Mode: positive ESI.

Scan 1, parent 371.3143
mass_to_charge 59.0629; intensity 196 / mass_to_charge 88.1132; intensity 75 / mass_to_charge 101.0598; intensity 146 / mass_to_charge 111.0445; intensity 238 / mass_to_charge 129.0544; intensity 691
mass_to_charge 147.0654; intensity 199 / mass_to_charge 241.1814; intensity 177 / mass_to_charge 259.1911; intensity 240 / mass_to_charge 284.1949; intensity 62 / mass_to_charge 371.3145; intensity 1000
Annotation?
[M+H]+ of C22H42O4; best candidate, uncertain: Di(2-ethylhexyl) adipate, CCCCC(CC)COC(=O)CCCCC(=O)OCC(CC)CCCC. Class: Fatty Acyls. tR 4.0 min.
Chance of each structure for C22H42O4 [M+H]+: Di(2-ethylhexyl) adipate, CCCCC(CC)COC(=O)CCCCC(=O)OCC(CC)CCCC (57%); Dioctyl adipate, CCCCCCCCOC(=O)CCCCC(=O)OCCCCCCCC (12%); bis(6-methylheptyl) hexanedioate, CC(C)CCCCCOC(=O)CCCCC(=O)OCCCCCC(C)C (4%); other (27%)
Peak formulas, by exact mass: 101.0598: C5H9O2+; 111.0445: C6H7O2+; 129.0544: C6H9O3+; 147.0654: C6H11O4+; 241.1814: C14H25O3+ loss of C8H18O; 259.1911: C14H27O4+ loss of C8H16; 371.3145: precursor

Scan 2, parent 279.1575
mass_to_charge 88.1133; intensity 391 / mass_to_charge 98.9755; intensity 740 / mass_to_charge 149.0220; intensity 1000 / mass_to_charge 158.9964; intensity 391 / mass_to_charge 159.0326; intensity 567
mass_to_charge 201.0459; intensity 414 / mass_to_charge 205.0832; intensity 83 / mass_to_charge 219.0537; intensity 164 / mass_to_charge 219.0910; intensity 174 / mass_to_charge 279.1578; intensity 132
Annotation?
Probably not a sample metabolite as such: calcium adduct ion, CaC10H27N2O4+. tR 7.5 min.

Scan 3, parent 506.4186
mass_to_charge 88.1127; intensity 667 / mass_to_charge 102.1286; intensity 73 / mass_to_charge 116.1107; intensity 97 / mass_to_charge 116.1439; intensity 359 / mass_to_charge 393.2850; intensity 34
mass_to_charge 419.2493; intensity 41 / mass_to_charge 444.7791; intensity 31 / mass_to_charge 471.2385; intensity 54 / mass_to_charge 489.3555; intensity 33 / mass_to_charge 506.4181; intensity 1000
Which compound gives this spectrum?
By mass alone: 116.1439 C7H18N+, 102.1286 C6H16N+, 88.1127 C5H14N+. Ranked ion formulas (unconfirmed): C31H56NO4+ 0.40. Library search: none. tR 4.4 min.

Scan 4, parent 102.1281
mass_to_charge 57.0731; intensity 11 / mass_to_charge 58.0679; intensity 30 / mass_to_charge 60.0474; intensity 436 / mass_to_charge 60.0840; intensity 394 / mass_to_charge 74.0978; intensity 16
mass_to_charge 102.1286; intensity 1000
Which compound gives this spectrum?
Best ion formula, uncertain: C6H16N+. tR 7.7 min.

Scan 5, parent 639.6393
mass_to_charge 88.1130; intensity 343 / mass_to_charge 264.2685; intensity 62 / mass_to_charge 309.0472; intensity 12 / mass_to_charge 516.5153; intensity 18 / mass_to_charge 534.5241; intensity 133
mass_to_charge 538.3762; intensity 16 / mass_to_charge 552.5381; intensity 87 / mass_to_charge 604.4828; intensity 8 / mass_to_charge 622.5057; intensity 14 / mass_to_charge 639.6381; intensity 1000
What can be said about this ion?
By mass alone: 88.1130 C5H14N+. Ranked ion formulas (unconfirmed): C40H83N2O3+ 0.36. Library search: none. tR 7.3 min.

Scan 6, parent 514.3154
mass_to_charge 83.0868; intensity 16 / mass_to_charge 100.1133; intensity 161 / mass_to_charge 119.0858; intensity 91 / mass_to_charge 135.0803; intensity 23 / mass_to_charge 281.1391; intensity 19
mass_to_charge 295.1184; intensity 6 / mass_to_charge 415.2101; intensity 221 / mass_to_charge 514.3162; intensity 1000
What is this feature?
Ranked ion formulas (unconfirmed): C30H44NO6+ 0.58. Under C30H44NO6+: peaks explained: 415.2101 C24H31O6+, 281.1391 C15H21O5+, 135.0803 C9H11O+, 119.0858 C9H11+, 100.1133 C6H14N+, 83.0868 C6H11+. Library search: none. tR 0.7 min.

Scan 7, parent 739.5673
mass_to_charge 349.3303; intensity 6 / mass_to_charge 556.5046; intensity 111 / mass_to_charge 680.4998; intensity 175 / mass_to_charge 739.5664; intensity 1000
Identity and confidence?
Likely the lipid SM 35:1;O2 (C40H81N2O6P, [M+Na]+). tR 6.4 min.
Peak formulas, by exact mass: 680.4998: C37H72NNaO6P+ loss of C3H9N; 739.5664: precursor

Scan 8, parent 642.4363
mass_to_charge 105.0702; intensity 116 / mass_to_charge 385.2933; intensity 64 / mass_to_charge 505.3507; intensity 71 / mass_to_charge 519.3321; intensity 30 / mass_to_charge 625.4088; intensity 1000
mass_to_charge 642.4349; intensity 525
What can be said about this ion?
Best ion formula, uncertain: C38H60NO7+. tR 4.9 min.
Chance of each structure for C38H56O7 [M+NH4]+: CCCCCCCCCCCCCCCC(=O)OCC(O)C1OC(c2ccc(C)cc2)OC2COC(c3ccc(C)cc3)OC21 (in silico) (10%); other (90%)
Peak formulas, by exact mass: 105.0702: C8H9+; 385.2933: C22H41O5+; 505.3507: C30H49O6+ loss of C8H11NO; 625.4088: C38H57O7+ loss of NH3; 642.4349: precursor

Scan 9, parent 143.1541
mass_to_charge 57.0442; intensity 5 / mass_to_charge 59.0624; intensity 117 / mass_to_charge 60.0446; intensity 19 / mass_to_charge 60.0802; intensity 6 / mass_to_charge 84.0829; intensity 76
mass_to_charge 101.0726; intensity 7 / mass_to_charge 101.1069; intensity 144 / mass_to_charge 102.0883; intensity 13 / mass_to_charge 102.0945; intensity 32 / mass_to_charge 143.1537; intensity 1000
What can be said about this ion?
Likely formula C8H18N2 ([M+H]+, ion C8H19N2+). tR 1.0 min.

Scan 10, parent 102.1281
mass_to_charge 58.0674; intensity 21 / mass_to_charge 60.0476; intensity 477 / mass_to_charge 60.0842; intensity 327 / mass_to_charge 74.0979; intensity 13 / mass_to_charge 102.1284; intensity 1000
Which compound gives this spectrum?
Best ion formula, uncertain: C6H16N+. tR 4.5 min.

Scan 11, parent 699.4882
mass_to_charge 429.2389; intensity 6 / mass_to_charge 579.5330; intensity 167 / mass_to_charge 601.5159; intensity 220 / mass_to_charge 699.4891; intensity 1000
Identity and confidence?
Likely formula C37H73O8P ([M+Na]+, ion C37H73NaO8P+). Class: Glycerophospholipids. tR 6.6 min.
Peak formulas, by exact mass: 579.5330: C35H72NaO4+ loss of C2HO4P; 601.5159: C37H70NaO4+ loss of H3PO4; 699.4891: precursor

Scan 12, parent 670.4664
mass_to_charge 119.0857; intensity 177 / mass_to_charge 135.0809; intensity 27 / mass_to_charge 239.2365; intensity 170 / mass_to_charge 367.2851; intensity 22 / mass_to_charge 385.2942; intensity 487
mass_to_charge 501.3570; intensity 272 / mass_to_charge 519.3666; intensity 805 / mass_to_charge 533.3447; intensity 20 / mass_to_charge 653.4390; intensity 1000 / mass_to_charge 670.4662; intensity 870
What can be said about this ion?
Best ion formula, uncertain: C40H64NO7+. tR 5.1 min.
Peak formulas, by exact mass: 119.0857: C9H11+; 239.2365: C16H31O+; 385.2942: C22H41O5+; 501.3570: C31H49O5+ loss of C9H15NO2; 519.3666: C31H51O6+ loss of C9H13NO; 653.4390: C40H61O7+ loss of NH3; 670.4662: precursor

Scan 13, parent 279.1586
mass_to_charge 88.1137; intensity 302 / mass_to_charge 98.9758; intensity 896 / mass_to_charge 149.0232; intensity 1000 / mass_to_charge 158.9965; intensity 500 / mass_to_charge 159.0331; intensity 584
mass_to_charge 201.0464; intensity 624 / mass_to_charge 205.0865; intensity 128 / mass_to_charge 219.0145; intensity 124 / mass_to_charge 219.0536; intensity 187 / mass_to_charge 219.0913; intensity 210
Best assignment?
Best ion formula, uncertain: C16H23O4+. May be an in-source fragment. Much of the strong signal is not assigned to this ion. tR 2.3 min.

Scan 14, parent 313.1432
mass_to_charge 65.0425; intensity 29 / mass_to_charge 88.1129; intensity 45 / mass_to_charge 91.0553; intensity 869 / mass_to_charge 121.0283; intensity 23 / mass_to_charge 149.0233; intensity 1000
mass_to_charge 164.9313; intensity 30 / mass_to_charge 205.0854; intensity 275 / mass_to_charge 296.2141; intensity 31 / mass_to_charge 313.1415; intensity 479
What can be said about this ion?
[M+H]+ of C19H20O4; probably Benzyl butyl phthalate, CCCCOC(=O)c1ccccc1C(=O)OCc1ccccc1 or a near isomer. Class: Benzene and substituted derivatives. tR 2.2 min.
Chance of each structure for C19H20O4 [M+H]+: Benzyl butyl phthalate, CCCCOC(=O)c1ccccc1C(=O)OCc1ccccc1 (45%); other (55%)
Peak formulas, by exact mass: 91.0553: C7H7+; 149.0233: C8H5O3+ loss of C11H16O; 205.0854: C12H13O3+ loss of C7H8O; 313.1415: precursor

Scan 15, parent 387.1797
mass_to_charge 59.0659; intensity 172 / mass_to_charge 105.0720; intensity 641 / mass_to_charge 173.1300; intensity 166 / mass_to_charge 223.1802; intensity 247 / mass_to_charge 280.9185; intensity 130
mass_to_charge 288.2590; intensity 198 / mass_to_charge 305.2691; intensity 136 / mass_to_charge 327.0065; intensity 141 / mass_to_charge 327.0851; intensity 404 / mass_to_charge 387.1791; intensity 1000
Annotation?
Best ion formula, uncertain: C22H27O6+. tR 0.9 min.

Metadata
Run details: run type: standard; method: reversed-phase LC-MS, positive mode, QTOF; material: lipid standards
Dataset: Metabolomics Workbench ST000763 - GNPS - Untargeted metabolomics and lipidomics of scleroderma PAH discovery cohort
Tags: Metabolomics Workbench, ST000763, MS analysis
